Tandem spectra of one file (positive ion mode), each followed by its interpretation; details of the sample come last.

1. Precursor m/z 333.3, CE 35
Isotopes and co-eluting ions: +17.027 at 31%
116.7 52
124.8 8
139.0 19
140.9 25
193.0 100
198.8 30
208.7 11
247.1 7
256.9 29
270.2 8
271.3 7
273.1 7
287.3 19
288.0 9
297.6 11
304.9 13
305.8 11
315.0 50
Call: Tentative composition C19H41O4+. This spectrum alone may not be enough to confirm it. It comes off at 2351 s.

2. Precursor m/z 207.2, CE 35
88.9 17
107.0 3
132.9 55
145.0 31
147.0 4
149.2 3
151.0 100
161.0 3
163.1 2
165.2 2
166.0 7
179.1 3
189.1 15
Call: Tentative composition C10H23O4+. This spectrum alone may not be enough to confirm it. It comes off at 2359 s.

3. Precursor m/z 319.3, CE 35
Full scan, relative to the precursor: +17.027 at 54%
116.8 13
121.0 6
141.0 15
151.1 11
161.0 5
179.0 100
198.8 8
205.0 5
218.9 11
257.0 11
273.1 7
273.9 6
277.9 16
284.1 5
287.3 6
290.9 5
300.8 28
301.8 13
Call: Tentative composition C18H39O4+. This spectrum alone may not be enough to confirm it. It comes off at 2360 s.

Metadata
Mass spectrometer: LTQ-FT (Thermo Fisher Scientific)
Sample metadata: a blank or control run
Study: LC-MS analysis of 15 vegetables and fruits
